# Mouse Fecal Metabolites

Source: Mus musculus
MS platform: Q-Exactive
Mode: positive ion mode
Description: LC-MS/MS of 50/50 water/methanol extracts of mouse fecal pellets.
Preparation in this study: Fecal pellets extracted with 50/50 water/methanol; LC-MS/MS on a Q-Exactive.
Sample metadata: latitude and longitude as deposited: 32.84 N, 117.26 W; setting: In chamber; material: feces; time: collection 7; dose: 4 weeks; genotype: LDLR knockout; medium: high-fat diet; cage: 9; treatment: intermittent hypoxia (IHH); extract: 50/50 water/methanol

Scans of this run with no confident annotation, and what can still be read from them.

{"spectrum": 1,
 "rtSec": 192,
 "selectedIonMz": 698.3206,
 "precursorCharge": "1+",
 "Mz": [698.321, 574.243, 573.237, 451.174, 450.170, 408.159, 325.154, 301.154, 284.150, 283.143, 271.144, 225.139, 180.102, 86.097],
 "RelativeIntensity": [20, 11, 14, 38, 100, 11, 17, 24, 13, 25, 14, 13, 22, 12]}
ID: C35H48N5O8S+; most likely C35H47N5O8S as [M+H]+. No structure assigned. Class: Tetrapyrroles and derivatives.
Fragment ions: 698.321 precursor; 574.243 C33H36NO8+; 573.237 C28H37N4O7S+; 450.170 C21H28N3O6S+; 408.159 C19H26N3O5S+; 180.102 C10H14NO2+; 86.097 C5H12N+

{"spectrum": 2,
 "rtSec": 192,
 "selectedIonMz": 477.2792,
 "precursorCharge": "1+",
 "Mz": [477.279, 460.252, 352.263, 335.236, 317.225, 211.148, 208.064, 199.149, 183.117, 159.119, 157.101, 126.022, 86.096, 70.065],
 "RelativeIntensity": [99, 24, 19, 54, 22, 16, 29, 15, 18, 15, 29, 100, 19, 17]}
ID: Neutral losses: NH3 to 460.252. Small ions: 157.101 C12H13+, 86.096 C5H12N+, 70.065 C4H8N+. Commonly read as 86.096 (leucine or isoleucine immonium), 70.065 (proline immonium), though other structures fit. Ranked ion formulas (unconfirmed): C26H41N2O4S+ (96% of fragment height).

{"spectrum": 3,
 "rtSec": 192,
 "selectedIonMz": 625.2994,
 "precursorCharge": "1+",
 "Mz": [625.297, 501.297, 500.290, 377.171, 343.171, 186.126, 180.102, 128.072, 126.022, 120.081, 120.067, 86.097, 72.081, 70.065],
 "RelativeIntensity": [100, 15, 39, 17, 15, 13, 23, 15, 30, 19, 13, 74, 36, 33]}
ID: Small ions: 120.081 C8H10N+, 86.097 C5H12N+, 72.081 C4H10N+, 70.065 C4H8N+. Commonly read as 120.081 (phenylalanine immonium), 86.097 (leucine or isoleucine immonium), 70.065 (proline immonium), though other structures fit.

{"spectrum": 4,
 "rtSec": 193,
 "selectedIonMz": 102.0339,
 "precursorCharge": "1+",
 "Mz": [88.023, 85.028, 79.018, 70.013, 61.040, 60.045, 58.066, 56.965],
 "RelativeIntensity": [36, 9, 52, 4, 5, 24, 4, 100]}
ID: No confident match or formula.

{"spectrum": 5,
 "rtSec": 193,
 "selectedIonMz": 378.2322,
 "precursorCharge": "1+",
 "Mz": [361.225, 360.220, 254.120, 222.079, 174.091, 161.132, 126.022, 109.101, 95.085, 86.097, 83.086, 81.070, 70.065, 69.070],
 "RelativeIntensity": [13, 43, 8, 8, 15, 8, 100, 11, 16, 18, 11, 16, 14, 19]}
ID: Tentatively the lipid FA 16:1;O amide of taurine (C18H35NO5S, [M+H]+).
Fragment ions: 360.220 C18H34NO4S+; 222.079 C8H16NO4S+; 174.091 C11H12NO+; 161.132 C12H17+; 126.022 C2H8NO3S+; 109.101 C8H13+; 95.085 C7H11+; 86.097 C5H12N+; 83.086 C6H11+; 81.070 C6H9+; 70.065 C4H8N+; 69.070 C5H9+

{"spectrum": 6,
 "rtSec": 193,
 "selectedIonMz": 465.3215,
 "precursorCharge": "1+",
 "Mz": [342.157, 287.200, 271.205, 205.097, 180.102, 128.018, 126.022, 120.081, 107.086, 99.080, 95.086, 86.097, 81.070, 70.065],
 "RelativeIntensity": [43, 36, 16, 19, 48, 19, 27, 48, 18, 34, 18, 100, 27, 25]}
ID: Small ions: 120.081 C8H10N+, 107.086 C8H11+, 95.086 C7H11+, 86.097 C5H12N+, 81.070 C6H9+, 70.065 C4H8N+. Commonly read as 120.081 (phenylalanine immonium), 86.097 (leucine or isoleucine immonium), 70.065 (proline immonium), though other structures fit.

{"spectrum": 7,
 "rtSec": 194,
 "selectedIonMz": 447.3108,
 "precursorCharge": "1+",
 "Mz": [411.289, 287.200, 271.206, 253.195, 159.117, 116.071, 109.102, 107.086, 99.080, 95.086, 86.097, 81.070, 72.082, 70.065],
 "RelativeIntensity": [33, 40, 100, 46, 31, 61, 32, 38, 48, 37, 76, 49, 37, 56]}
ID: Neutral losses: 2 H2O to 411.289. Small ions: 159.117 C12H15+, 116.071 C5H10NO2+, 109.102 C8H13+, 107.086 C8H11+, 95.086 C7H11+, 86.097 C5H12N+, 81.070 C6H9+, 72.082 C4H10N+, 70.065 C4H8N+. Commonly read as 86.097 (leucine or isoleucine immonium), 70.065 (proline immonium), though other structures fit.

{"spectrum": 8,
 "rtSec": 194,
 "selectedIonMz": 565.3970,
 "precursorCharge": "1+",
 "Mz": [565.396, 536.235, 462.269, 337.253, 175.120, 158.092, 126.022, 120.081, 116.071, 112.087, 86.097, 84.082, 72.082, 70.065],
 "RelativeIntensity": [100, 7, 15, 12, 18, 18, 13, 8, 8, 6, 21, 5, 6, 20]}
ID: [M+H]+ of C30H52N4O6; probably Arg-CA, CC(CCC(=O)NC(CCCNC(=N)N)C(=O)O)C1CCC2C3C(O)CC4CC(O)CCC4(C)C3CC(O)C12C or a near isomer. Class: Steroids and steroid derivatives.
Fragment ions: 565.396 precursor; 175.120 C6H15N4O2+; 158.092 C6H12N3O2+; 120.081 C8H10N+; 116.071 C5H10NO2+; 112.087 C5H10N3+; 86.097 C5H12N+; 84.082 C5H10N+; 72.082 C4H10N+; 70.065 C4H8N+

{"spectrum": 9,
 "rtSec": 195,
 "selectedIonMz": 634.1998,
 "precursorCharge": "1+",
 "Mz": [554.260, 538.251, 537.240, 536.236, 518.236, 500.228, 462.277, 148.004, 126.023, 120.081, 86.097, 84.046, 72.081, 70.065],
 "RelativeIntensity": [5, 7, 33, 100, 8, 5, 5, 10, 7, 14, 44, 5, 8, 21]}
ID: Small ions: 120.081 C8H10N+, 86.097 C5H12N+, 84.046 C4H6NO+, 72.081 C4H10N+, 70.065 C4H8N+. Commonly read as 86.097 (leucine or isoleucine immonium), 70.065 (proline immonium), though other structures fit.

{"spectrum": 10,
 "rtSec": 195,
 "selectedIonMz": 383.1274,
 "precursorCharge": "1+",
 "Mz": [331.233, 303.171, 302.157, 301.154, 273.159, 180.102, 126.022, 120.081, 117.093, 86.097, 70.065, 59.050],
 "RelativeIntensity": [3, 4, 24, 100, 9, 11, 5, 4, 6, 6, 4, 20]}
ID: Small ions: 86.097 C5H12N+, 59.050 C3H7O+.

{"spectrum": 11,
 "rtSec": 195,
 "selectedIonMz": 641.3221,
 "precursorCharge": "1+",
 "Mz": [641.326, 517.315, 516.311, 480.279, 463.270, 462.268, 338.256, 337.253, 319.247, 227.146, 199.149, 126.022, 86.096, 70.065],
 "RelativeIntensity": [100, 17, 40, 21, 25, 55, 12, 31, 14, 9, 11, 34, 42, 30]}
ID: Small ions: 86.096 C5H12N+, 70.065 C4H8N+. Commonly read as 86.096 (leucine or isoleucine immonium), 70.065 (proline immonium), though other structures fit.

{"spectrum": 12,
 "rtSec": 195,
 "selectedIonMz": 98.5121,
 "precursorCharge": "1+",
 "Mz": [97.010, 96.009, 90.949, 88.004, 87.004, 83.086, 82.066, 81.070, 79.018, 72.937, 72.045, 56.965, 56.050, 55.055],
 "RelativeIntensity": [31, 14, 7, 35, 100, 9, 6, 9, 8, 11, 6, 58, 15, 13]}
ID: Not annotated.

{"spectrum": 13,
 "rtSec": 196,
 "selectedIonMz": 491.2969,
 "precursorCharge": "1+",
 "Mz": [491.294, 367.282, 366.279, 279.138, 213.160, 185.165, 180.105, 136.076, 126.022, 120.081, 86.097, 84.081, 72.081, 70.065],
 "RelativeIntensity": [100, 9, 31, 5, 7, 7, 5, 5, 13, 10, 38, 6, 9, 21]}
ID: Small ions: 120.081 C8H10N+, 86.097 C5H12N+, 84.081 C5H10N+, 72.081 C4H10N+, 70.065 C4H8N+. Commonly read as 120.081 (phenylalanine immonium), 86.097 (leucine or isoleucine immonium), 84.081 (lysine or pipecolate immonium), though other structures fit.

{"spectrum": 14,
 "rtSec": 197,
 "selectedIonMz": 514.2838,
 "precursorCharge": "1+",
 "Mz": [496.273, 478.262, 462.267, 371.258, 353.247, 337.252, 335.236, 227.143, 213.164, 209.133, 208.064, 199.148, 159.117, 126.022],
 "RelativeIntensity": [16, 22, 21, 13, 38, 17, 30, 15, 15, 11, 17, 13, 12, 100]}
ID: [M+H]+ of C26H43NO7S; best candidate, uncertain: 7-oxo-taurodeoxycholate, CC(CCC(=O)NCCS(=O)(=O)O)C1CCC2C3C(=O)CC4CC(O)CCC4(C)C3CC(O)C12C. Class: Steroids and steroid derivatives.
Chance of each structure for C26H43NO7S [M+H]+: 7-oxo-taurodeoxycholate, CC(CCC(=O)NCCS(=O)(=O)O)C1CCC2C3C(=O)CC4CC(O)CCC4(C)C3CC(O)C12C: 0.50; not listed: 0.50
Fragment ions: 496.273 C26H42NO6S+; 478.262 C26H40NO5S+; 371.258 C24H35O3+; 353.247 C24H33O2+; 337.252 C24H33O+; 335.236 C24H31O+; 227.143 C16H19O+; 213.164 C16H21+; 209.133 C16H17+; 208.064 C7H14NO4S+; 199.148 C15H19+; 159.117 C12H15+; 126.022 C2H8NO3S+

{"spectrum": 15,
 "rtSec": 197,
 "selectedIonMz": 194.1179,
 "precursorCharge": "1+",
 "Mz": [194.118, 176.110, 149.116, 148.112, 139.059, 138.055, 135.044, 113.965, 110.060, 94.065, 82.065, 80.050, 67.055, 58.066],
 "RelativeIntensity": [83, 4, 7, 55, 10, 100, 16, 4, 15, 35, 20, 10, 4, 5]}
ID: C11H16NO2+; most likely C11H15NO2 as [M+H]+. No structure assigned.
Fragment ions: 194.118 precursor; 148.112 C10H14N+; 138.055 C7H8NO2+; 135.044 C8H7O2+; 110.060 C6H8NO+; 94.065 C6H8N+; 82.065 C5H8N+; 80.050 C5H6N+; 67.055 C5H7+; 58.066 C3H8N+

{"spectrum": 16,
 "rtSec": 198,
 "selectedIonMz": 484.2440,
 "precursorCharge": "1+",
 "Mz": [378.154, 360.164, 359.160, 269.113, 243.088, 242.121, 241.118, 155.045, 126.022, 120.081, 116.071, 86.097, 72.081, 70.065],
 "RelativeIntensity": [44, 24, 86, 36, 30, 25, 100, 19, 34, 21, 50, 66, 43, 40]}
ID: Small ions: 120.081 C8H10N+, 116.071 C5H10NO2+, 86.097 C5H12N+, 72.081 C4H10N+, 70.065 C4H8N+. Commonly read as 120.081 (phenylalanine immonium), 86.097 (leucine or isoleucine immonium), 70.065 (proline immonium), though other structures fit.

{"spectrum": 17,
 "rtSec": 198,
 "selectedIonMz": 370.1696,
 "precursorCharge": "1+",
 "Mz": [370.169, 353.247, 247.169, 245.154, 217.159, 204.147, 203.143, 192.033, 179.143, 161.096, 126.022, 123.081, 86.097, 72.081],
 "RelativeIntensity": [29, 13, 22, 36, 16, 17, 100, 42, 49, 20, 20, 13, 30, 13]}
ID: Small ions: 86.097 C5H12N+, 72.081 C4H10N+. Commonly read as 86.097 (leucine or isoleucine immonium), though other structures fit.

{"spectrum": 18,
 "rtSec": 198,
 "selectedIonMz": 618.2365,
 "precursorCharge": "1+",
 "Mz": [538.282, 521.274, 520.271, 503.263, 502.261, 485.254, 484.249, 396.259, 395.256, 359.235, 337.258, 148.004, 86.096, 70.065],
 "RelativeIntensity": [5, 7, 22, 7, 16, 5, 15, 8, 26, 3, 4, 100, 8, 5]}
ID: [M+Na]+ of C26H45NO10S2; a weak lead is 3-Sulfocholyltaurine, CC(CCC(=O)NCCS(=O)(=O)O)C1CCC2C3C(O)CC4CC(OS(=O)(=O)O)CCC4(C)C3CC(O)C12C or something close to it. Class: Steroids and steroid derivatives.
Chance of each structure for C26H45NO10S2 [M+Na]+: 3-Sulfocholyltaurine, CC(CCC(=O)NCCS(=O)(=O)O)C1CCC2C3C(O)CC4CC(OS(=O)(=O)O)CCC4(C)C3CC(O)C12C: 0.14; CC(CCC(=O)NCCS(=O)(=O)O)C1CCC2C3C(OS(=O)(=O)O)CC4CC(O)CCC4(C)C3CC(O)C12C: 0.09; CC(CCC(=O)NCCS(=O)(=O)O)C1CCC2C3C(OS(=O)(=O)O)C(O)C4CC(O)CCC4(C)C3CCC12C: 0.07; not listed: 0.70
Fragment ions: 538.282 C26H45NNaO7S+; 520.271 C26H43NNaO6S+; 86.096 C5H12N+; 70.065 C4H8N+

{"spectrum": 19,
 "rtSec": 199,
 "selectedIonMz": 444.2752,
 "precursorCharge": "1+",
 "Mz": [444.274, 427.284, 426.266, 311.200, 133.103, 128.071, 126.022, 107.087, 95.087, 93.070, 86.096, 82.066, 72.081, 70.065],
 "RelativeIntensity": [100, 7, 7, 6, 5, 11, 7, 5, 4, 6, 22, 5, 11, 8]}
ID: Neutral losses: H2O to 426.266. Small ions: 93.070 C7H9+, 86.096 C5H12N+, 82.066 C5H8N+, 72.081 C4H10N+, 70.065 C4H8N+. Commonly read as 86.096 (leucine or isoleucine immonium), 70.065 (proline immonium), though other structures fit.

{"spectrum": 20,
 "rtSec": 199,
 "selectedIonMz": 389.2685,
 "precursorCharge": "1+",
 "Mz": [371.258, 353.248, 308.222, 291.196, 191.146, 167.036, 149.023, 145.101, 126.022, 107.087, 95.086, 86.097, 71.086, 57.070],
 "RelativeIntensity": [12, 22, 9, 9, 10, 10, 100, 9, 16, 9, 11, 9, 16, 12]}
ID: C24H37O4+; most likely C24H36O4 as [M+H]+. No structure assigned.
Fragment ions: 371.258 C24H35O3+; 353.248 C24H33O2+; 291.196 C18H27O3+; 149.023 C8H5O3+; 145.101 C11H13+; 95.086 C7H11+; 71.086 C5H11+; 57.070 C4H9+

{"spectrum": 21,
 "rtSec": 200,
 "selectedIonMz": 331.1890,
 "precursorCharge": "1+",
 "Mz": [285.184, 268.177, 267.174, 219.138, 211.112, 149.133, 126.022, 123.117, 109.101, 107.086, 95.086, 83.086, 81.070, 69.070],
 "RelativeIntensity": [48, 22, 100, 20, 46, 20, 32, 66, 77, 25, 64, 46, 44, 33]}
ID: The ion is C20H27O4+. A better scan would help confirm this.
Fragment ions: 285.184 C19H25O2+; 267.174 C19H23O+; 219.138 C14H19O2+; 211.112 C15H15O+; 149.133 C11H17+; 123.117 C9H15+; 109.101 C8H13+; 107.086 C8H11+; 95.086 C7H11+; 83.086 C6H11+; 81.070 C6H9+; 69.070 C5H9+

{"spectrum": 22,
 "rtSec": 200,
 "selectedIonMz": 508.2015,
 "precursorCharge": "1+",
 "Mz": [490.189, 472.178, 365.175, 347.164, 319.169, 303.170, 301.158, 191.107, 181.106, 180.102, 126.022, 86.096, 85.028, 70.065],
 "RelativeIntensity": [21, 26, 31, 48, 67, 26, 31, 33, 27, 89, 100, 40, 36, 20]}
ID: Best ion formula, uncertain: C25H34NO8S+.
Fragment ions: 490.189 C25H32NO7S+; 472.178 C25H30NO6S+; 365.175 C23H25O4+; 347.164 C23H23O3+; 319.169 C22H23O2+; 301.158 C22H21O+; 191.107 C12H15O2+; 180.102 C10H14NO2+; 126.022 C2H8NO3S+; 86.096 C5H12N+; 85.028 C4H5O2+; 70.065 C4H8N+

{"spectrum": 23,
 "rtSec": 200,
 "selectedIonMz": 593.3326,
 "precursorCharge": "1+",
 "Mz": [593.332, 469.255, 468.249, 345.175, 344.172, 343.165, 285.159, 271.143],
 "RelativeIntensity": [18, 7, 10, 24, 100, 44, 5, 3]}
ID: C33H45N4O6+; most likely C33H44N4O6 as [M+H]+. No structure assigned. Class: Tetrapyrroles and derivatives.
Chance of each structure for C33H44N4O6 [M+H]+: CCC1=C(C)C(Cc2[nH]c(C=C3N=C(CC4NC(=O)C(C)C4CC)C(C)=C3CCC(=O)O)c(CCC(=O)O)c2C)NC1=O (in silico): 0.16; not listed: 0.84
Fragment ions: 593.332 precursor; 469.255 C28H37O6+; 468.249 C26H34N3O5+; 344.172 C19H24N2O4+•; 343.165 C19H23N2O4+; 285.159 C17H21N2O2+

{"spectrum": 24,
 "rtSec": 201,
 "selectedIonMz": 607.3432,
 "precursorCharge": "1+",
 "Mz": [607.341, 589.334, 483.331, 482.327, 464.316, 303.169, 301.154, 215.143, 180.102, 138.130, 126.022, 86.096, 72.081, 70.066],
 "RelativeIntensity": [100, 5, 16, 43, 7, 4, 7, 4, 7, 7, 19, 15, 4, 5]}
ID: Neutral losses: H2O to 589.334. Small ions: 86.096 C5H12N+, 72.081 C4H10N+, 70.066 C4H8N+. Commonly read as 86.096 (leucine or isoleucine immonium), though other structures fit.

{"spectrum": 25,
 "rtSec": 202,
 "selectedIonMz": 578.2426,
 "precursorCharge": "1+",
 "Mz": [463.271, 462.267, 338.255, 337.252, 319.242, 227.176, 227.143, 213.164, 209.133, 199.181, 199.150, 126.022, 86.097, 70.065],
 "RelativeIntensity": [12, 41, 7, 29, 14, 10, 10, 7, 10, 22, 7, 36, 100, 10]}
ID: Best ion formula, uncertain: C26H44NO9S2+. This ion alone may not settle the call.
Fragment ions: 462.267 C22H40NO9+; 337.252 C24H33O+; 319.242 C24H31+; 227.143 C16H19O+; 213.164 C16H21+; 209.133 C16H17+; 199.150 C15H19+; 126.022 C2H8NO3S+; 86.097 C5H12N+; 70.065 C4H8N+

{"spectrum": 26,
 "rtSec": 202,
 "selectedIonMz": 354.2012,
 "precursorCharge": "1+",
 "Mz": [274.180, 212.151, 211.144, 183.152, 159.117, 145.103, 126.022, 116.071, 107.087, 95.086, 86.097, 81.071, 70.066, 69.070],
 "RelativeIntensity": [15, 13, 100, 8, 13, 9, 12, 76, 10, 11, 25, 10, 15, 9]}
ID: C17H28N3O5+; most likely C17H27N3O5 as [M+H]+. No structure assigned.
Fragment ions: 211.144 C11H19N2O2+; 159.117 C12H15+; 116.071 C5H10NO2+; 95.086 C7H11+; 86.097 C5H12N+; 81.071 C6H9+; 70.066 C4H8N+; 69.070 C5H9+

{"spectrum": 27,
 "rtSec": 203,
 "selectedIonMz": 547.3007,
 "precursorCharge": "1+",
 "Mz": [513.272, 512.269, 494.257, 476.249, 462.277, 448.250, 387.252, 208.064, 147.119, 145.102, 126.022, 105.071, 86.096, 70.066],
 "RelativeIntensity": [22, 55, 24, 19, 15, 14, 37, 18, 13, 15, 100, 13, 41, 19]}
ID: Small ions: 145.102 C11H13+, 86.096 C5H12N+, 70.066 C4H8N+. Commonly read as 86.096 (leucine or isoleucine immonium), 70.066 (proline immonium), though other structures fit.

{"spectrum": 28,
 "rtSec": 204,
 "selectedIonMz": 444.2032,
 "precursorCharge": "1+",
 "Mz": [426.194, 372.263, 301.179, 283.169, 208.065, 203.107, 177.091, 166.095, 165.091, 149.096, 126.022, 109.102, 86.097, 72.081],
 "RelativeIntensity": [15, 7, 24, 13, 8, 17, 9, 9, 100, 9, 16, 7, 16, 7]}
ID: Neutral losses: H2O to 426.194. Small ions: 109.102 C8H13+, 86.097 C5H12N+, 72.081 C4H10N+. Commonly read as 86.097 (leucine or isoleucine immonium), though other structures fit. Ranked ion formulas (unconfirmed): C19H35NNaO7S+ (93% of fragment height).

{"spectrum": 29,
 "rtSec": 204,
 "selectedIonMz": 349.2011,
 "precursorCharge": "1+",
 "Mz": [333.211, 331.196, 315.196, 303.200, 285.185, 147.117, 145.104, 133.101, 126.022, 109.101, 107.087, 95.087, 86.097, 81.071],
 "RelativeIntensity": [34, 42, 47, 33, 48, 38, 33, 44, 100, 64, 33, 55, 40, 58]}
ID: Neutral losses: CH2O2 + H2O to 285.185. Small ions: 147.117 C11H15+, 133.101 C10H13+, 109.101 C8H13+, 95.087 C7H11+, 86.097 C5H12N+, 81.071 C6H9+. Commonly read as 86.097 (leucine or isoleucine immonium), though other structures fit.
